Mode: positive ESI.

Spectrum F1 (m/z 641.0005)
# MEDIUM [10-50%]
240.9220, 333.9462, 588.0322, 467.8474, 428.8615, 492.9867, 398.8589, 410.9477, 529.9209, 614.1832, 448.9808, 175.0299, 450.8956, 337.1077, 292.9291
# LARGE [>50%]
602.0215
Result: Reads as inorganic or metal-containing ion. Confidence 0.65. Observed at 2.1 min.

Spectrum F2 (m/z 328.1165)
# SMALL [<10%]
211.0597, 185.9619, 246.8938, 177.0884, 91.0537 [C7H7+], 183.0595, 215.0599, 285.1235, 195.0192, 238.1424, 140.9842
# MEDIUM [10-50%]
210.0888 [C11H14O4+•], 310.1044, 210.0540 [C13H8NO2+ loss of C5H10O3], 311.1073, 182.0608, 212.1045, 239.0885, 283.0742, 284.1299
# LARGE [>50%]
238.0860 [C15H12NO2+ loss of C3H6O3], 282.0745 [C16H12NO4+ loss of C2H6O]
Result: Ion C18H18NO5+, likely [M+H]+ of C18H17NO5; structure open. A better scan would help confirm this. Confidence 0.79. Observed at 2.7 min.

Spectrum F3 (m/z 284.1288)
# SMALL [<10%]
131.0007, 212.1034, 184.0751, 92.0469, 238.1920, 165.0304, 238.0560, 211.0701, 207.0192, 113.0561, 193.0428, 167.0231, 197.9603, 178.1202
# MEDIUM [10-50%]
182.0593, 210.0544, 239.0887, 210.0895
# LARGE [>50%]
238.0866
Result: Neutral losses: C2H6O to 238.0866. Ranked ion formulas (unconfirmed): C17H18NO3+ 0.72. The first would be C17H17NO3 as [M+H]+. Assuming C17H18NO3+: peaks explained: 238.0866 C15H12NO2+, 210.0544 C13H8NO2+, 184.0751 C12H10NO+, 182.0593 C12H8NO+. Observed at 3.5 min.

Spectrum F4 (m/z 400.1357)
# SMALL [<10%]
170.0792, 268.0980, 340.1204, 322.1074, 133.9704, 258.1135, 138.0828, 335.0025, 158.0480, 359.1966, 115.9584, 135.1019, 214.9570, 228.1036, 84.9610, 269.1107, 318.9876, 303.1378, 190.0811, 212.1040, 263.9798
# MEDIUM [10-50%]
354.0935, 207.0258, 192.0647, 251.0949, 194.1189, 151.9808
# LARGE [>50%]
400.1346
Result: Tentative composition C19H23NNaO7+. This ion alone may not settle the call. Observed at 3.6 min.

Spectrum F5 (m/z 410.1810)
# MEDIUM [10-50%]
304.1175 [C16H18NO5+ loss of C4H10O3], 237.1341 [C10H21O6+ loss of C10H7NO2], 254.0814, 382.1855 [C19H28NO7+ loss of CO], 139.0001, 346.1314, 222.1149, 318.1365, 212.1092, 200.0245, 200.1093, 306.1356, 199.0223, 332.1542, 301.0891, 318.0906, 180.1007 [C10H14NO2+], 244.0956 [C14H14NO3+ loss of C6H14O5], 157.0114, 229.1010 [C18H13+ loss of C2H15NO8], 144.0808 [C10H10N+]
# LARGE [>50%]
204.1015 [C12H14NO2+], 300.0895, 350.1595 [C18H24NO6+ loss of C2H4O2], 256.0966, 178.0835, 272.0893 [C12H16O7+•], 228.1028 [C14H14NO2+ loss of C6H14O6]
Result: Ion C20H28NO8+, likely [M+H]+ of C20H27NO8; structure open. Confidence 0.81. Observed at 4.0 min.

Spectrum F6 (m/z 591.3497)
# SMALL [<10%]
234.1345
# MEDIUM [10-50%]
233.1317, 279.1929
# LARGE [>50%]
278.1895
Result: Not annotated. Observed at 4.5 min.

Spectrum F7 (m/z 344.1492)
# SMALL [<10%]
316.1183 [C17H18NO5+ loss of C2H4], 194.0321, 227.0974, 211.0947, 212.1039, 129.9505, 296.0870, 285.1062, 268.0195, 204.1012 [C12H14NO2+ loss of C7H8O3], 339.2996, 126.9971, 116.0036, 297.0580, 324.1120, 170.0558
# MEDIUM [10-50%]
298.1089, 269.1064, 286.1039
# LARGE [>50%]
268.0964 [C16H14NO3+ loss of C3H8O2]
Result: Tentative composition C19H22NO5+. Confidence 0.65. Observed at 5.1 min.

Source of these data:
MS platform: impact
Sample: method: C18 RP-UHPLC, Bruker Maxis Impact, positive ESI; material: standard mix (sulfamethazine, sulfadimethoxine); run type: standard
Dataset: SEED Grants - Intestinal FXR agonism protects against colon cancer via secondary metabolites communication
Tags: SEED Grants, Mouse, GNPS, Metabolomics
